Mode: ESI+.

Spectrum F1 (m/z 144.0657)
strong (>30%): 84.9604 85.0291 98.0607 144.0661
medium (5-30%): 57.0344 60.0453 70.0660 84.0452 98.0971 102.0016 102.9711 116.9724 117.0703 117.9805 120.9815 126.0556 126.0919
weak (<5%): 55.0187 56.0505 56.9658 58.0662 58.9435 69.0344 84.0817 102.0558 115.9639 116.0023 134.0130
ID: Ion formula C6H10NO3+; adduct and structure open. Possibly formed in the source. RT 1.5 min.
Peak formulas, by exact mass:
- m/z 56.0505 C3H6N+ loss of C3H4O3
- m/z 57.0344 C3H5O+ loss of C3H5NO2
- m/z 60.0453 C2H6NO+ loss of C4H4O2
- m/z 70.0660 C4H8N+ loss of C2H2O3
- m/z 84.0452 C4H6NO+ loss of C2H4O2
- m/z 85.0291 C4H5O2+ loss of C2H5NO
- m/z 98.0607 C5H8NO+ loss of CH2O2
- m/z 126.0556 C6H8NO2+ loss of H2O
- m/z 144.0661 precursor

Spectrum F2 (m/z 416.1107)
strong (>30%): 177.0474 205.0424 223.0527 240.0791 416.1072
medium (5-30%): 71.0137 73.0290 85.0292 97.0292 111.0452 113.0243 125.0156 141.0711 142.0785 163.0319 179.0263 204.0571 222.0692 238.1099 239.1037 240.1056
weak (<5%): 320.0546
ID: Precursor loses C6H8O6 to 240.0791. Fragments with one fitting formula: 141.0711 C11H9+, 113.0243 C5H5O3+, 111.0452 C6H7O2+, 97.0292 C5H5O2+, 85.0292 C4H5O2+, 73.0290 C3H5O2+, 71.0137 C3H3O2+. RT 1.8 min.

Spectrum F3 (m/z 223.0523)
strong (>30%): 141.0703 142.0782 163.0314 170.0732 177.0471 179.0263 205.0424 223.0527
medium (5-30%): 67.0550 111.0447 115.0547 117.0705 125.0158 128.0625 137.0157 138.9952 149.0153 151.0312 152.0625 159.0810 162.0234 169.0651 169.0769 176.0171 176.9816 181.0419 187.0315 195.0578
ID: C12H12ClO2+; most likely C12H11ClO2 as [M+H]+. No structure assigned. RT 2.0 min.
Peak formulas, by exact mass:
- m/z 67.0550 C5H7+
- m/z 111.0447 C6H7O2+
- m/z 115.0547 C9H7+
- m/z 117.0705 C9H9+
- m/z 125.0158 C7H6Cl+ loss of C5H6O2
- m/z 128.0625 C10H8+•
- m/z 137.0157 C8H6Cl+ loss of C4H6O2
- m/z 138.9952 C7H4ClO+ loss of C5H8O
- m/z 141.0703 C11H9+ loss of CH3ClO2
- m/z 142.0782 C11H10+•
- m/z 149.0153 C9H6Cl+ loss of C3H6O2
- m/z 151.0312 C9H8Cl+ loss of C3H4O2
- m/z 152.0625 C12H8+•
- m/z 159.0810 C11H11O+ loss of CHClO
- m/z 163.0314 C10H8Cl+ loss of C2H4O2
- m/z 169.0651 C12H9O+ loss of H3ClO
- m/z 170.0732 C12H10O+•
- m/z 177.0471 C11H10Cl+ loss of CH2O2
- m/z 179.0263 C10H8ClO+ loss of C2H4O
- m/z 181.0419 C10H10ClO+ loss of C2H2O
- m/z 187.0315 C12H8Cl+ loss of 2 H2O
- m/z 195.0578 C11H12ClO+ loss of CO
- m/z 205.0424 C12H10ClO+ loss of H2O
- m/z 223.0527 precursor

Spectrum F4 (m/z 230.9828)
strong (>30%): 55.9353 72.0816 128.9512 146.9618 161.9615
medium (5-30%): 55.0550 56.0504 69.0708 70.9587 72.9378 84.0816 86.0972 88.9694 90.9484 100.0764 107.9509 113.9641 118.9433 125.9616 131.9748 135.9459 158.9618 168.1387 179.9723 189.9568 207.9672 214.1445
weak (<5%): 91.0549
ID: Likely inorganic or metal-containing ion. RT 2.0 min.

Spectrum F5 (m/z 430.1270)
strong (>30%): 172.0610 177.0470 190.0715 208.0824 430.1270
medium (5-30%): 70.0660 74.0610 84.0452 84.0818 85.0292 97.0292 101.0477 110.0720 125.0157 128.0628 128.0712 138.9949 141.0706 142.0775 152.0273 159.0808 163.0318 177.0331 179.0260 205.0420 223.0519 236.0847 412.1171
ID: Fragments with one fitting formula: 141.0706 C11H9+, 128.0712 C6H10NO2+, 110.0720 C5H8N3+, 97.0292 C5H5O2+, 85.0292 C4H5O2+, 84.0818 C5H10N+, 84.0452 C4H6NO+, 74.0610 C3H8NO+, 70.0660 C4H8N+. RT 2.0 min.

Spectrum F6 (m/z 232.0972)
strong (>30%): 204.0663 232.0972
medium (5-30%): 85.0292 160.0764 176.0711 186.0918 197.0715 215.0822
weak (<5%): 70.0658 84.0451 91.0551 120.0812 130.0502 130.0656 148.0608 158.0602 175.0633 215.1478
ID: Best ion formula, uncertain: C13H14NO3+. RT 2.1 min.
Peak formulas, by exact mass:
- m/z 84.0451 C4H6NO+
- m/z 85.0292 C4H5O2+
- m/z 158.0602 C10H8NO+ loss of C3H6O2
- m/z 160.0764 C10H10NO+ loss of C3H4O2
- m/z 176.0711 C10H10NO2+ loss of C3H4O
- m/z 186.0918 C12H12NO+ loss of CH2O2
- m/z 204.0663 C11H10NO3+ loss of C2H4
- m/z 232.0972 precursor

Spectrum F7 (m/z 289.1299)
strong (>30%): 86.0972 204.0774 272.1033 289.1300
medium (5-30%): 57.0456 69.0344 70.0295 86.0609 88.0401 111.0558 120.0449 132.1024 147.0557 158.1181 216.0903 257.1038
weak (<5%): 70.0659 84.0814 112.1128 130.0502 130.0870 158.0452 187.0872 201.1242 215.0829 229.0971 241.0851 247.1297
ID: C14H17N4O3+; most likely C14H16N4O3 as [M+H]+. No structure assigned. RT 2.1 min.
Peak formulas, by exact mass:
- m/z 57.0456 C2H5N2+
- m/z 69.0344 C4H5O+
- m/z 70.0295 C3H4NO+
- m/z 84.0814 C5H10N+
- m/z 86.0609 C4H8NO+
- m/z 86.0972 C5H12N+
- m/z 88.0401 C3H6NO2+
- m/z 111.0558 C5H7N2O+
- m/z 120.0449 C7H6NO+
- m/z 130.0870 C6H12NO2+
- m/z 147.0557 C8H7N2O+
- m/z 204.0774 C10H10N3O2+ loss of C4H7NO
- m/z 257.1038 C13H13N4O2+ loss of CH4O
- m/z 289.1300 precursor

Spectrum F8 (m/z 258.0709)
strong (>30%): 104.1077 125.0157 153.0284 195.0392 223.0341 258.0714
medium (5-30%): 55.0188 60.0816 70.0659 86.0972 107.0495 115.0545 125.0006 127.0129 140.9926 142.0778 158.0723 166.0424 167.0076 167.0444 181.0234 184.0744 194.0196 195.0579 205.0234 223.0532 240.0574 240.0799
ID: Precursor loses H2O + NH3 to 223.0341, C3H9NO2 to 167.0076. Fragments with one fitting formula: 158.0723 C9H8N3+, 115.0545 C9H7+, 70.0659 C4H8N+, 55.0188 C3H3O+. RT 2.1 min.

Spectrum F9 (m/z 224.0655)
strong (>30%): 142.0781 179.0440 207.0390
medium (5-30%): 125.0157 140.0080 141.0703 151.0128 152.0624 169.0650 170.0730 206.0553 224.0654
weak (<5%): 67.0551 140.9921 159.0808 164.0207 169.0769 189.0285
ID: Precursor loses NH3 to 207.0390, H2O to 206.0553, CH3NO to 179.0440. RT 2.1 min.

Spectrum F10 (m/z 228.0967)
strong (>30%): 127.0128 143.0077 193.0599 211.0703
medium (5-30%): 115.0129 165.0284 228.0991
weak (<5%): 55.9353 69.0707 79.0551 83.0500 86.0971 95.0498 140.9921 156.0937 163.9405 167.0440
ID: Precursor loses NH3 to 211.0703, H2O + NH3 to 193.0599. RT 2.2 min.

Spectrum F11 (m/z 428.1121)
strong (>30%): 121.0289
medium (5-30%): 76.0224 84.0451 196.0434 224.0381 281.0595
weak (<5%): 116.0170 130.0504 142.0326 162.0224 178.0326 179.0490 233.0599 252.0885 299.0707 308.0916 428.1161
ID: Ranked ion formulas (unconfirmed): C17H22N3O8S+ (100% of fragment height). If right, neutral C17H21N3O8S, [M+H]+. Under C17H22N3O8S+: main product ions: 308.0916 C10H18N3O6S+, 281.0595 C12H13N2O4S+, 196.0434 C9H10NO2S+, 162.0224 C5H8NO3S+, 121.0289 C7H5O2+, 84.0451 C4H6NO+, 76.0224 C2H6NS+. RT 2.2 min.

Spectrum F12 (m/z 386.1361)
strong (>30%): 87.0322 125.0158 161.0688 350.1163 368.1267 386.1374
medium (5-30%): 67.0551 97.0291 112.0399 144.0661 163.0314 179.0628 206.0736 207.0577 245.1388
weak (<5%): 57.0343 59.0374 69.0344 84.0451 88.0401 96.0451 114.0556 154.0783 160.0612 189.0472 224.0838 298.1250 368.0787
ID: Best ion formula, uncertain: C18H25ClNO6+. RT 2.3 min.
Peak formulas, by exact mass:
- m/z 67.0551 C5H7+
- m/z 97.0291 C5H5O2+
- m/z 112.0399 C5H6NO2+
- m/z 125.0158 C7H6Cl+
- m/z 144.0661 C6H10NO3+
- m/z 163.0314 C10H8Cl+
- m/z 179.0628 C11H12Cl+
- m/z 206.0736 C12H13ClN+
- m/z 207.0577 C12H12ClO+
- m/z 245.1388 C12H21O5+
- m/z 350.1163 C18H21ClNO4+ loss of 2 H2O
- m/z 368.1267 C18H23ClNO5+ loss of H2O
- m/z 386.1374 precursor

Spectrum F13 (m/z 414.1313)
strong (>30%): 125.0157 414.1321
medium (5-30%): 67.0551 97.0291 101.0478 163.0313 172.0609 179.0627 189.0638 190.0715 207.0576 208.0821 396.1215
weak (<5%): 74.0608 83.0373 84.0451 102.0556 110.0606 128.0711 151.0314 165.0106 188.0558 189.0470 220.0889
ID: C19H25ClNO7+; most likely C19H24ClNO7 as [M+H]+. No structure assigned. RT 2.3 min.
Peak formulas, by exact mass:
- m/z 67.0551 C5H7+
- m/z 74.0608 C3H8NO+
- m/z 97.0291 C5H5O2+
- m/z 125.0157 C7H6Cl+
- m/z 163.0313 C10H8Cl+
- m/z 172.0609 C7H10NO4+
- m/z 179.0627 C11H12Cl+
- m/z 190.0715 C7H12NO5+
- m/z 207.0576 C12H12ClO+
- m/z 208.0821 C7H14NO6+
- m/z 396.1215 C19H23ClNO6+ loss of H2O
- m/z 414.1321 precursor

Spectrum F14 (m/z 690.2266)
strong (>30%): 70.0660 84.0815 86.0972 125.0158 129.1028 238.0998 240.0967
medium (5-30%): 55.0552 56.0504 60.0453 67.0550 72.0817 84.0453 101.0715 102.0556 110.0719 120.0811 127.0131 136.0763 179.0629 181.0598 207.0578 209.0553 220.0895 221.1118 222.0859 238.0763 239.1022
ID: Fragments with one fitting formula: 136.0763 C8H10NO+, 129.1028 C6H13N2O+, 120.0811 C8H10N+, 110.0719 C5H8N3+, 102.0556 C4H8NO2+, 101.0715 C4H9N2O+, 86.0972 C5H12N+, 84.0815 C5H10N+, 84.0453 C4H6NO+, 72.0817 C4H10N+, 70.0660 C4H8N+, 67.0550 C5H7+, 60.0453 C2H6NO+, 56.0504 C3H6N+, 55.0552 C4H7+. RT 2.3 min.

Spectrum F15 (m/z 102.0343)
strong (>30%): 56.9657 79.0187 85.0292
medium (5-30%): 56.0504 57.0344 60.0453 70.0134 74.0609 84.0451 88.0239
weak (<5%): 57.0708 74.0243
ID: Unknown. RT 2.3 min.

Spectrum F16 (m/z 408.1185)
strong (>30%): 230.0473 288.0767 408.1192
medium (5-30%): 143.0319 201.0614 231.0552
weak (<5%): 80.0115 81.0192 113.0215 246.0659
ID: Ranked ion formulas (unconfirmed): C17H24NNaO7P+ (100% of fragment height). RT 2.4 min.

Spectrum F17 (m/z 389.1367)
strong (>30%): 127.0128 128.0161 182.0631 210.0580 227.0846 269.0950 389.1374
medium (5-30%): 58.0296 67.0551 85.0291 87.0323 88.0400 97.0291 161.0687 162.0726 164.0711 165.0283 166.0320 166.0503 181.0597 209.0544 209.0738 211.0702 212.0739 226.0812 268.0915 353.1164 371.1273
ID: Precursor loses H2O to 371.1273, C6H10O5 to 227.0846. Fragments with one fitting formula: 97.0291 C5H5O2+, 88.0400 C3H6NO2+, 85.0291 C4H5O2+, 67.0551 C5H7+, 58.0296 C2H4NO+. RT 2.4 min.

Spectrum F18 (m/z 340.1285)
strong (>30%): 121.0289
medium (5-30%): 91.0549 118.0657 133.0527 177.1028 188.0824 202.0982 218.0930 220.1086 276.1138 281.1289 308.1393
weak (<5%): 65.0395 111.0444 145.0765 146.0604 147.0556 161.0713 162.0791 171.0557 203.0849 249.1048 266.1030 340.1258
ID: Best ion formula, uncertain: C18H18N3O4+. RT 2.4 min.
Peak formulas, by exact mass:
- m/z 91.0549 C7H7+
- m/z 118.0657 C8H8N+
- m/z 121.0289 C7H5O2+
- m/z 177.1028 C10H13N2O+
- m/z 188.0824 C10H10N3O+
- m/z 202.0982 C11H12N3O+
- m/z 218.0930 C11H12N3O2+
- m/z 220.1086 C11H14N3O2+
- m/z 276.1138 C17H14N3O+ loss of CH2O2 + H2O
- m/z 281.1289 C17H17N2O2+ loss of CHNO2

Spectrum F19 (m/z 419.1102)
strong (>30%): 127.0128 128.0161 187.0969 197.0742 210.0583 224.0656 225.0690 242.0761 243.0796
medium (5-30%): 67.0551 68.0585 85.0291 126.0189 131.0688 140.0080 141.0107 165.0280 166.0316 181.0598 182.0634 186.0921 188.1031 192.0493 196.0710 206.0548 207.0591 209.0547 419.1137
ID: Precursor loses C6H8O6 to 243.0796. Fragments with one fitting formula: 126.0189 C5H4NO3+, 85.0291 C4H5O2+, 67.0551 C5H7+. RT 2.4 min.

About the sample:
Sample origin: Mus musculus
Acquired on: Q Exactive Plus
Treatment: uninfected control
Material: plasma
Extract: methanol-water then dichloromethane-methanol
Health: healthy
Latitude and longitude as deposited: 35.19 N, 97.44 W
Method: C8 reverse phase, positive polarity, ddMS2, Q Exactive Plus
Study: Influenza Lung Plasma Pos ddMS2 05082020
